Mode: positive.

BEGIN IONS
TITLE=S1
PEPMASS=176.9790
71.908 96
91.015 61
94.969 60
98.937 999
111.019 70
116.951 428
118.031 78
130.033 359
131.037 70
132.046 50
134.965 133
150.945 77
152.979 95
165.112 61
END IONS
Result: Reads as inorganic or metal-containing ion. Confidence 0.80. tR 2.6 min.

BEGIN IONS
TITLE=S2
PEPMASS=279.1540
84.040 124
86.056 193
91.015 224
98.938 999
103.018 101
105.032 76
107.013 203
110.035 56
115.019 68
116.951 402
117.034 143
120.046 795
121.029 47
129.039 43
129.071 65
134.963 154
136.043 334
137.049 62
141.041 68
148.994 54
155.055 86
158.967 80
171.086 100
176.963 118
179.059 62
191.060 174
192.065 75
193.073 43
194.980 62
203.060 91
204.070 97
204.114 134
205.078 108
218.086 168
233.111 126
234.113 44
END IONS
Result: Mass differences fit C2H6O to 233.111. Fragments with one fitting formula: 110.035 C4H4N3O+. tR 2.7 min.

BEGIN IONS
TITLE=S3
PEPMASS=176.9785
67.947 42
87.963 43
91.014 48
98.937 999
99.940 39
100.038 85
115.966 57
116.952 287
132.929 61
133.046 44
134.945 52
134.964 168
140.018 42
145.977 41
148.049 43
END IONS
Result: Reads as inorganic or metal-containing ion. Confidence 0.80. tR 2.8 min.

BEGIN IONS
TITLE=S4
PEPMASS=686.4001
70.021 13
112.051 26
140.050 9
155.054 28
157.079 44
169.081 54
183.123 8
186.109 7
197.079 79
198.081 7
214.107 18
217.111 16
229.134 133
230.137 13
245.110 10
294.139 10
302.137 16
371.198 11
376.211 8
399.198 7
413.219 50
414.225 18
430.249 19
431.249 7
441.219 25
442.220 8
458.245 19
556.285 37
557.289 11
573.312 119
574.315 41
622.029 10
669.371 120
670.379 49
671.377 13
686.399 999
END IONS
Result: Mass differences fit NH3 to 669.371. Fragments with one fitting formula: 140.050 C10H6N+. tR 3.0 min.

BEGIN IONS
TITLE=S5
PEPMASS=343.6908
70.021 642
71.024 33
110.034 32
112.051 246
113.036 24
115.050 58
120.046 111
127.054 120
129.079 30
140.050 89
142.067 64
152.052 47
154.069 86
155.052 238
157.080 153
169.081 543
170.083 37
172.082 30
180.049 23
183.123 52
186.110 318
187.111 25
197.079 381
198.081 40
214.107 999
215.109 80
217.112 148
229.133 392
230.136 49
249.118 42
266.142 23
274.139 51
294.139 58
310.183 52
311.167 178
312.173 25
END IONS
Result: Fragments with one fitting formula: 127.054 C10H7+, 115.050 C4H7N2O2+. tR 3.0 min.

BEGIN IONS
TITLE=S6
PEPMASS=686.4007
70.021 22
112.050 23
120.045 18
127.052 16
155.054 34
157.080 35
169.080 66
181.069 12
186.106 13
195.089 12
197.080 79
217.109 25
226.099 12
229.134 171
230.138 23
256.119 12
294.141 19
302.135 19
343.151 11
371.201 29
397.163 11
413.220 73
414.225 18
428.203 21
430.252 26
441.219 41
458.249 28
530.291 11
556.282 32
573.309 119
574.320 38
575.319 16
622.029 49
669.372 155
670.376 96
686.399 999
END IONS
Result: Mass differences fit NH3 to 669.372. Fragments with one fitting formula: 112.050 C4H6N3O+. tR 3.0 min.

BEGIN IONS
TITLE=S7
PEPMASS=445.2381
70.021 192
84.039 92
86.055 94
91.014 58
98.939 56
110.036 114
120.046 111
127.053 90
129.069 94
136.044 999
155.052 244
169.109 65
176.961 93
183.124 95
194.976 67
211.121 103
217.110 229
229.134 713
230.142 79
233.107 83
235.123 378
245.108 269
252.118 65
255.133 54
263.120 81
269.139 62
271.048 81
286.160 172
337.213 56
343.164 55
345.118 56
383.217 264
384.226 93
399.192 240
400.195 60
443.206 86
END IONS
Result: Probably not a sample metabolite as such: magnesium adduct ion, MgC17H38N2O8Na+. Confidence 0.53. tR 3.4 min.

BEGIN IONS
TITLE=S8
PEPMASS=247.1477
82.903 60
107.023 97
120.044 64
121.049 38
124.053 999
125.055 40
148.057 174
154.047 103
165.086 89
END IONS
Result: Ranked ion formulas (unconfirmed): C11H23N2O2S+ (score 0.34, explains 48%). tR 5.9 min.

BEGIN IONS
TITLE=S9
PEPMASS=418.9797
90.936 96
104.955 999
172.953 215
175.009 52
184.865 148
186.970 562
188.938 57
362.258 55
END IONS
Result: Reads as inorganic or metal-containing ion. Confidence 0.80. tR 6.1 min.

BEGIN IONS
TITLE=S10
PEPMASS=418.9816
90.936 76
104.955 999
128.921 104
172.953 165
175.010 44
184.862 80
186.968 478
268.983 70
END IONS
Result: Reads as inorganic or metal-containing ion. Confidence 0.80. tR 6.1 min.

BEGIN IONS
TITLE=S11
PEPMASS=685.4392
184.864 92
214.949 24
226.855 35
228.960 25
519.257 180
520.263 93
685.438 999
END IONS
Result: Ion formula probably C42H63NaO4P+. Another ion of the same compound would help confirm this. tR 6.4 min.

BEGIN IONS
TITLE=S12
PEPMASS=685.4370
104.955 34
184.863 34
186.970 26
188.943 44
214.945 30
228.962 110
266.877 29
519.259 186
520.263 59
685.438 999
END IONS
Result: Composition C42H63NaO4P+; not identified further. Another ion of the same compound would help confirm this. tR 6.5 min.

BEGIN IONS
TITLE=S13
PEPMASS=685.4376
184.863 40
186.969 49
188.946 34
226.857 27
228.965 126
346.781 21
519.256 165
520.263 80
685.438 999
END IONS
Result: Composition C42H63NaO4P+; not identified further. Another ion of the same compound would help confirm this. tR 6.5 min.

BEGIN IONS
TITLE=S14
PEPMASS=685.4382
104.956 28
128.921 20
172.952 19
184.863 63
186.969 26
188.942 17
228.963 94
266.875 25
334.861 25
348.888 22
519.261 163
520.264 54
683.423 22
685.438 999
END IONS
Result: Ion formula probably C42H63NaO4P+. Another ion of the same compound would help confirm this. tR 6.5 min.

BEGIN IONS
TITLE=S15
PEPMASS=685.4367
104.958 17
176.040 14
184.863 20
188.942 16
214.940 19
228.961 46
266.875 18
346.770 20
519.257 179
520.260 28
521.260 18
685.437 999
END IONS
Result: Ion formula probably C42H63NaO4P+. Another ion of the same compound would help confirm this. tR 6.5 min.

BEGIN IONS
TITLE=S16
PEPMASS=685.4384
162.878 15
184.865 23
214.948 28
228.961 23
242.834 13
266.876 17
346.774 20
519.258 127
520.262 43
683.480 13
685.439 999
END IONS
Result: Ion formula probably C42H63NaO4P+. Another ion of the same compound would help confirm this. tR 6.6 min.

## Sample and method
Organism or sample type: Paenibacillus
Mass spectrometer: impact HD
Preparation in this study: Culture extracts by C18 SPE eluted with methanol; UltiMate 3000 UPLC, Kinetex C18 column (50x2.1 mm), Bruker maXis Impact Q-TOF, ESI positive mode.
Treatment: coffee extract
Material: bacterial culture extract
Time: 96 h
Medium: BHI
Project: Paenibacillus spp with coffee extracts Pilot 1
Tags: Paenibacillus, Coffee
